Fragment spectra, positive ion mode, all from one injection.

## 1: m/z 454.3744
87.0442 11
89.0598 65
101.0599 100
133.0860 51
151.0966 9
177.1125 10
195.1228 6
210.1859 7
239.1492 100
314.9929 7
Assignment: Tentatively CCCCCCCCCCCOCCOCCOCCOCCOCCOCCO or a related isomer (C23H48O7, [M+NH4]+). It comes off at 9.4 min.
Annotated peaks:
m/z 87.0442 C4H7O2+
m/z 89.0598 C4H9O2+
m/z 101.0599 C5H9O2+
m/z 133.0860 C6H13O3+
m/z 151.0966 C6H15O4+
m/z 177.1125 C8H17O4+
m/z 195.1228 C8H19O5+
m/z 210.1859 C13H24NO+
m/z 239.1492 C10H23O6+

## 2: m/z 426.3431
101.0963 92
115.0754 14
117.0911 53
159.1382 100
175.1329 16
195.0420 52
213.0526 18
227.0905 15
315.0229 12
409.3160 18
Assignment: Likely formula C21H44O7 ([M+NH4]+, ion C21H48NO7+). This scan alone may not settle the call. It comes off at 9.4 min.
Annotated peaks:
m/z 101.0963 C6H13O+
m/z 115.0754 C6H11O2+
m/z 117.0911 C6H13O2+
m/z 159.1382 C9H19O2+
m/z 175.1329 C9H19O3+
m/z 409.3160 C21H45O7+ (NH3 lost)
Possible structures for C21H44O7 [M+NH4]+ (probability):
CC(O)COC(C)COC(C)COC(C)COC(C)COC(C)COC(C)C (in silico), p=0.11
CC(C)OC(C)COC(C)COC(C)COC(C)COC(C)COC(C)CO, p=0.05
CCCOCC(C)OCC(C)OCC(C)OCC(C)OCC(C)OCC(C)O (in silico), p=0.04
not listed, p=0.80

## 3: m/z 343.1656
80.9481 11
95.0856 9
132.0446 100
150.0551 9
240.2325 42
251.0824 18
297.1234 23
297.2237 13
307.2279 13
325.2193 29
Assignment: Tentatively CCOC(=O)Nc1ccccc1Cc1ccccc1NC(=O)OCC or a related isomer (C19H22N2O4, [M+H]+). It comes off at 9.4 min.

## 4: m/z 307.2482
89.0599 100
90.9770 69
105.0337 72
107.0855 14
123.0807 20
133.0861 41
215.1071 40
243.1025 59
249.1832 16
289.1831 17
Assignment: Likely formula C16H34O5 ([M+H]+, ion C16H35O5+). It comes off at 9.5 min.

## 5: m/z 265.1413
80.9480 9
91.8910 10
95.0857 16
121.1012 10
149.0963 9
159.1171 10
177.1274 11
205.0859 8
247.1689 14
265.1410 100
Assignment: Ion formula probably C13H22NaO4+. It comes off at 9.5 min.
Annotated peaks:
m/z 95.0857 C7H11+ (C6H11NaO4 lost)
m/z 121.1012 C9H13+ (C4H9NaO4 lost)
m/z 149.0963 C10H13O+ (C3H9NaO3 lost)
m/z 159.1171 C12H15+ (CH7NaO4 lost)
m/z 177.1274 C12H17O+ (CH5NaO3 lost)
m/z 265.1410 C13H22NaO4+ precursor

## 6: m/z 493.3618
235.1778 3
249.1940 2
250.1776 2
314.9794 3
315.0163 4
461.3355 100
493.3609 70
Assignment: Ion formula probably C26H50N2NaO5+. This ion alone may not settle the call. It comes off at 9.5 min.
Annotated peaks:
m/z 461.3355 C25H46N2NaO4+ (CH4O lost)
m/z 493.3609 C26H50N2NaO5+ precursor

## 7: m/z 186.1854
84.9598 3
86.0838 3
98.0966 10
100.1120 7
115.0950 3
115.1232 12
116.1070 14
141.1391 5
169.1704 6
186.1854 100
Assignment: Likely formula C11H23NO ([M+H]+, ion C11H24NO+). It comes off at 9.5 min.

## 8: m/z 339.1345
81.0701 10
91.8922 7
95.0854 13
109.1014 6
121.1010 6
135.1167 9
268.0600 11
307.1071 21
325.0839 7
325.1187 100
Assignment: Likely formula C19H18N2O4 ([M+H]+, ion C19H19N2O4+). It comes off at 9.5 min.
Annotated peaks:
m/z 81.0701 C6H9+
m/z 95.0854 C7H11+
m/z 109.1014 C8H13+
m/z 121.1010 C9H13+
m/z 268.0600 C15H10NO4+ (C4H9N lost)
m/z 325.1187 C18H17N2O4+ (CH2 lost)

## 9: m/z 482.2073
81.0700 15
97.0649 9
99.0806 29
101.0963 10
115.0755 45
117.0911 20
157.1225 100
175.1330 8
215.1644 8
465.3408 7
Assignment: Ranked ion formulas (unconfirmed): C29H28N3O4+, score 0.66. The first would be C29H27N3O4 as [M+H]+. If C29H28N3O4+: fragments: 157.1225 C9H17O2+, 117.0911 C6H13O2+, 115.0755 C6H11O2+, 101.0963 C6H13O+, 99.0806 C6H11O+, 97.0649 C6H9O+, 81.0700 C6H9+. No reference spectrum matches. It comes off at 9.5 min.

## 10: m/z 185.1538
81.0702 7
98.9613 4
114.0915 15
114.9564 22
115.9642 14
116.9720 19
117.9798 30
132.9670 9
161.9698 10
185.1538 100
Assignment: The ion is C11H21O2+. Possibly formed in the source. It comes off at 9.6 min.

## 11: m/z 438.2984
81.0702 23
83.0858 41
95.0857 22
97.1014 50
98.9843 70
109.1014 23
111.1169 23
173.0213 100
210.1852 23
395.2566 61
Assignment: A weak lead: LPE O-16:1, C21H44NO6P, [M+H]+. It comes off at 9.6 min.
Annotated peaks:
m/z 81.0702 C6H9+
m/z 83.0858 C6H11+
m/z 95.0857 C7H11+
m/z 97.1014 C7H13+
m/z 98.9843 H4O4P+
m/z 109.1014 C8H13+
m/z 111.1169 C8H15+
m/z 173.0213 C3H10O6P+
m/z 210.1852 C13H24NO+
m/z 395.2566 C19H40O6P+ (C2H5N lost)

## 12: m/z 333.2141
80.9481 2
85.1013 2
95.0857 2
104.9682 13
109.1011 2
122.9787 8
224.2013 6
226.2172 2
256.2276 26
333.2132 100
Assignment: By mass alone: 109.1011 C8H13+, 95.0857 C7H11+, 85.1013 C6H13+. Formula: undetermined. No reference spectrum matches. It comes off at 9.6 min.

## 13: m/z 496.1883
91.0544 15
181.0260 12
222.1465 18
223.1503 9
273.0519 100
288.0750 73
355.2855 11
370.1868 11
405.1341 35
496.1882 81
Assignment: By mass alone: 91.0544 C7H7+. Formula: undetermined. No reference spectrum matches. It comes off at 9.6 min.

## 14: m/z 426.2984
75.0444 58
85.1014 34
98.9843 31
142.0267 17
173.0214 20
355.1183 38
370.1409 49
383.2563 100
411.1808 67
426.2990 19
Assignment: A weak lead: LPE O-15:0, C20H44NO6P, [M+H]+. It comes off at 9.7 min.
Annotated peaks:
m/z 75.0444 C3H7O2+
m/z 85.1014 C6H13+
m/z 98.9843 H4O4P+
m/z 142.0267 C2H9NO4P+
m/z 173.0214 C3H10O6P+
m/z 383.2563 C18H40O6P+ (C2H5N lost)
m/z 426.2990 C20H45NO6P+ precursor

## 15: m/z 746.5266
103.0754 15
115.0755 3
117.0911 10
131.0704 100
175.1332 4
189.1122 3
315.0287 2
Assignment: Likely formula C36H72O14 ([M+NH4]+, ion C36H76NO14+). It comes off at 9.7 min.
Annotated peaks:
m/z 103.0754 C5H11O2+
m/z 117.0911 C6H13O2+
m/z 131.0704 C6H11O3+
Possible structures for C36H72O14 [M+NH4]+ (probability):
CC(O)COC(C)COC(C)COC(C)COC(C)COC(C)COC(C)COC(C)COC(C)COC(C)COC(C)COC(C)C(=O)O (in silico), p=0.10
CC(O)COC(C)COC(C)COC(C)COC(C)COC(C)COC(C)COC(C)COC(C)COC(C)COC(C)COCCC(=O)O, p=0.05
not listed, p=0.85

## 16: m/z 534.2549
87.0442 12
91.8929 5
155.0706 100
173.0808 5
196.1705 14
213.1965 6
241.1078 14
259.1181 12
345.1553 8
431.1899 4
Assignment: [M+NH4]+ of C24H36O12; best candidate, uncertain: CC1CC(=O)OC(C)CC(=O)OC(C)CC(=O)OC(C)CC(=O)OC(C)CC(=O)OC(C)CC(=O)O1. It comes off at 9.7 min.
Annotated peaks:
m/z 87.0442 C4H7O2+
m/z 155.0706 C8H11O3+
m/z 173.0808 C8H13O4+
m/z 196.1705 C12H22NO+
m/z 241.1078 C12H17O5+
m/z 259.1181 C12H19O6+
m/z 345.1553 C16H25O8+ (C8H15NO4 lost)
Possible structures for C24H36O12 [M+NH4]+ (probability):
CC1CC(=O)OC(C)CC(=O)OC(C)CC(=O)OC(C)CC(=O)OC(C)CC(=O)OC(C)CC(=O)O1, p=0.60
CCC1OC(=O)C(CC)OC(=O)C(CC)OC(=O)C(CC)OC(=O)C(CC)OC(=O)C(CC)OC1=O, p=0.09
not listed, p=0.31

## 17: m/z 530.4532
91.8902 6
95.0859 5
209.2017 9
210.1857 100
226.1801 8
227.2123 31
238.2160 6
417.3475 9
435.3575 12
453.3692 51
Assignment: Ranked ion formulas (unconfirmed): C29H60N3O5+, score 0.21. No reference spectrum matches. It comes off at 9.7 min.

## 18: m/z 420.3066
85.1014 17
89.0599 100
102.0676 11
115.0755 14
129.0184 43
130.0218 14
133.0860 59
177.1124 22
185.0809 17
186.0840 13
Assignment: By mass alone: 133.0860 C6H13O3+, 129.0184 C5H5O4+, 115.0755 C6H11O2+, 89.0599 C4H9O2+, 85.1014 C6H13+. Commonly read as 133.0860 (polyethylene glycol unit), 89.0599 (polyethylene glycol unit), though other structures fit. Formula: undetermined. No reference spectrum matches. It comes off at 9.8 min.

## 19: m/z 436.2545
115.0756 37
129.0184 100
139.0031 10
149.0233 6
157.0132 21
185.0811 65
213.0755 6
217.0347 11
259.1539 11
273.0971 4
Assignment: Tentatively CCCCOC(=O)COC(=O)CC(O)(CC(=O)OCCCC)C(=O)OCCCC or a related isomer (C20H34O9, [M+NH4]+). It comes off at 9.8 min.
Annotated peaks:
m/z 115.0756 C6H11O2+
m/z 129.0184 C5H5O4+
m/z 149.0233 C8H5O3+
m/z 157.0132 C6H5O5+
m/z 185.0811 C9H13O4+
m/z 213.0755 C10H13O5+
m/z 217.0347 C8H9O7+
m/z 259.1539 C13H23O5+ (C7H15NO4 lost)

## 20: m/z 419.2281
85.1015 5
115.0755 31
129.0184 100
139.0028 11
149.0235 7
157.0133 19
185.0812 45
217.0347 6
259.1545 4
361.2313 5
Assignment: Tentatively CCCCOC(=O)COC(=O)CC(O)(CC(=O)OCCCC)C(=O)OCCCC or a related isomer (C20H34O9, [M+H]+). It comes off at 9.8 min.
Annotated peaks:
m/z 85.1015 C6H13+
m/z 115.0755 C6H11O2+
m/z 129.0184 C5H5O4+
m/z 149.0235 C8H5O3+
m/z 157.0133 C6H5O5+
m/z 185.0812 C9H13O4+
m/z 217.0347 C8H9O7+

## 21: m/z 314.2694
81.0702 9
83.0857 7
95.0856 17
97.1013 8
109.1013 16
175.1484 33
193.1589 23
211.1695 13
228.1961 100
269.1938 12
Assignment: Ion formula probably C18H36NO3+. This spectrum alone may not be enough to confirm it. It comes off at 9.8 min.
Annotated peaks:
m/z 81.0702 C6H9+
m/z 83.0857 C6H11+
m/z 95.0856 C7H11+
m/z 97.1013 C7H13+
m/z 109.1013 C8H13+
m/z 211.1695 C13H23O2+ (C5H13NO lost)
m/z 228.1961 C13H26NO2+ (C5H10O lost)

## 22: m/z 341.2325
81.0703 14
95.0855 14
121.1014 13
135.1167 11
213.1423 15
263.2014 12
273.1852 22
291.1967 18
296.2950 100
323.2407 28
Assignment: The ion is C19H33O5+. This ion alone may not settle the call. It comes off at 9.8 min.

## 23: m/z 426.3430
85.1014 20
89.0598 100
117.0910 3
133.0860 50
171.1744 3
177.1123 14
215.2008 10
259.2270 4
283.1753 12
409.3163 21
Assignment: [M+NH4]+ of C21H44O7; best candidate, uncertain: CCCCCCCCCOCCOCCOCCOCCOCCOCCO. It comes off at 9.9 min.
Annotated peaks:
m/z 85.1014 C6H13+
m/z 89.0598 C4H9O2+
m/z 133.0860 C6H13O3+
m/z 177.1123 C8H17O4+
m/z 215.2008 C13H27O2+
m/z 283.1753 C12H27O7+ (C9H21N lost)
m/z 409.3163 C21H45O7+ (NH3 lost)
Possible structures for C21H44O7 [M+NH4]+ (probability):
CCCCCCCCCOCCOCCOCCOCCOCCOCCO, p=0.66
not listed, p=0.34

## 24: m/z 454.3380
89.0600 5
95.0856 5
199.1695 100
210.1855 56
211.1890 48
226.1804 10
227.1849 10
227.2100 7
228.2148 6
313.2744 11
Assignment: Ion formula probably C22H48NO8+. This spectrum alone may not be enough to confirm it. It comes off at 10.0 min.
Annotated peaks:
m/z 89.0600 C4H9O2+
m/z 95.0856 C7H11+
m/z 199.1695 C12H23O2+
m/z 210.1855 C13H24NO+
m/z 226.1804 C13H24NO2+
m/z 313.2744 C19H37O3+ (C3H11NO5 lost)

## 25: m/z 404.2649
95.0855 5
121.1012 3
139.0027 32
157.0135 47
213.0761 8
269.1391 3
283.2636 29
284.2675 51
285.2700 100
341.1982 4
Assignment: By mass alone: 157.0135 C6H5O5+, 95.0855 C7H11+. Formula: undetermined. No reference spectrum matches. It comes off at 10.0 min.

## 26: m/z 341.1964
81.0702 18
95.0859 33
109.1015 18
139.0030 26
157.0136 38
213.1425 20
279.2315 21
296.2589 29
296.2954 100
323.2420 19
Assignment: The ion is C18H29O6+. It comes off at 10.0 min.

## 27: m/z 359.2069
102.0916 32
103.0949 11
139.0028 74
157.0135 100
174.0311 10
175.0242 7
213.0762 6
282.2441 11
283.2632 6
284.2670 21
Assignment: Ion formula probably C18H31O7+. Likely class: Carboxylic acids and derivatives. It comes off at 10.0 min.
Annotated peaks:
m/z 157.0135 C6H5O5+
m/z 174.0311 C10H6O3+•
m/z 175.0242 C6H7O6+ (C12H24O lost)
m/z 213.0762 C10H13O5+ (C8H18O2 lost)

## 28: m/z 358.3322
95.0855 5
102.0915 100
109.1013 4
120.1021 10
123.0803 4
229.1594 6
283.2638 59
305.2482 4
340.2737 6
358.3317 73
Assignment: Likely formula C21H43NO3 ([M+H]+, ion C21H44NO3+). Likely class: Fatty Acyls. It comes off at 10.0 min.
Annotated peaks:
m/z 95.0855 C7H11+
m/z 102.0915 C5H12NO+
m/z 109.1013 C8H13+
m/z 120.1021 C5H14NO2+
m/z 123.0803 C8H11O+
m/z 283.2638 C18H35O2+ (C3H9NO lost)
m/z 358.3317 C21H44NO3+ precursor

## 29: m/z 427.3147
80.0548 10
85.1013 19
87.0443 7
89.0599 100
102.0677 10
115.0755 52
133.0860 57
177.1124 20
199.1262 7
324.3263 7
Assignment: By mass alone: 133.0860 C6H13O3+, 115.0755 C6H11O2+, 89.0599 C4H9O2+, 87.0443 C4H7O2+, 85.1013 C6H13+. Commonly read as 133.0860 (polyethylene glycol unit), 89.0599 (polyethylene glycol unit), though other structures fit. Formula: undetermined. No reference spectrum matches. It comes off at 10.1 min.

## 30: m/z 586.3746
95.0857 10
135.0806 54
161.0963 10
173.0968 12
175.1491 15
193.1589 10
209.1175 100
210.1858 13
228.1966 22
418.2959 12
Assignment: Likely formula C34H51NO7 ([M+H]+, ion C34H52NO7+). It comes off at 10.1 min.
Annotated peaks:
m/z 95.0857 C7H11+
m/z 135.0806 C9H11O+
m/z 161.0963 C11H13O+
m/z 173.0968 C12H13O+
m/z 175.1491 C13H19+
m/z 193.1589 C13H21O+
m/z 209.1175 C12H17O3+
m/z 210.1858 C13H24NO+
m/z 228.1966 C13H26NO2+
m/z 418.2959 C25H40NO4+ (C9H12O3 lost)

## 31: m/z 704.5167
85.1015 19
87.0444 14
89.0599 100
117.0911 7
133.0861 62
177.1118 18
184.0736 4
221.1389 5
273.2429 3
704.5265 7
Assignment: Tentatively CCCCCCCCCCOCCOCCOCCOCCOCCOCCOCCOCCOCCOCCOCCOCCO or a related isomer (C34H70O13, [M+NH4]+). Likely class: Organooxygen compounds. It comes off at 10.1 min.
Annotated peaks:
m/z 85.1015 C6H13+
m/z 87.0444 C4H7O2+
m/z 89.0599 C4H9O2+
m/z 117.0911 C6H13O2+
m/z 133.0861 C6H13O3+
m/z 177.1118 C8H17O4+
m/z 221.1389 C10H21O5+
Possible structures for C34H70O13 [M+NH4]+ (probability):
CCCCCCCCCCOCCOCCOCCOCCOCCOCCOCCOCCOCCOCCOCCOCCO, p=0.53
not listed, p=0.47

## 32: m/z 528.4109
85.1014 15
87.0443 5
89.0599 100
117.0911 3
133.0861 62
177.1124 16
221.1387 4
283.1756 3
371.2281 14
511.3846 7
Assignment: Tentatively CCCCCCCCCCOCCOCCOCCOCCOCCOCCOCCOCCO or a related isomer (C26H54O9, [M+NH4]+). It comes off at 10.2 min.
Annotated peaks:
m/z 85.1014 C6H13+
m/z 87.0443 C4H7O2+
m/z 89.0599 C4H9O2+
m/z 133.0861 C6H13O3+
m/z 177.1124 C8H17O4+
m/z 371.2281 C16H35O9+ (C10H23N lost)
m/z 511.3846 C26H55O9+ (NH3 lost)
Possible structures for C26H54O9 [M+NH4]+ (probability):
CCCCCCCCCCOCCOCCOCCOCCOCCOCCOCCOCCO, p=0.69
not listed, p=0.31

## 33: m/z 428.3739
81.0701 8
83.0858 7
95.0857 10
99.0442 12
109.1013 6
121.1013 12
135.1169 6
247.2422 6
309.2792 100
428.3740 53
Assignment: Likely formula C25H50NO4 ([M]+, ion C25H50NO4+). It comes off at 10.2 min.
Annotated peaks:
m/z 81.0701 C6H9+
m/z 83.0858 C6H11+
m/z 95.0857 C7H11+
m/z 99.0442 C5H7O2+
m/z 109.1013 C8H13+
m/z 121.1013 C9H13+
m/z 135.1169 C10H15+
m/z 309.2792 C20H37O2+ (C5H13NO2 lost)
m/z 428.3740 C25H50NO4+ precursor

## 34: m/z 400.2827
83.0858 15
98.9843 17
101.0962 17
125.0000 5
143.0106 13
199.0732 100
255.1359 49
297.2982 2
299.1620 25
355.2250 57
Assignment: Ion formula probably C18H43NO6P+. It comes off at 10.3 min.
Annotated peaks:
m/z 83.0858 C6H11+
m/z 98.9843 H4O4P+
m/z 101.0962 C6H13O+
m/z 125.0000 C2H6O4P+
m/z 143.0106 C2H8O5P+
m/z 199.0732 C6H16O5P+
m/z 255.1359 C10H24O5P+ (C8H19NO lost)
m/z 299.1620 C12H28O6P+ (C6H15N lost)
m/z 355.2250 C16H36O6P+ (C2H7N lost)

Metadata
Source given for the study: Ocean Environmental Samples
Mass spectrometer: Q Exactive
Method: Q Exactive
Data set: 220420 EcoHABMBARI0421 EnvMetabOrbi
Accession: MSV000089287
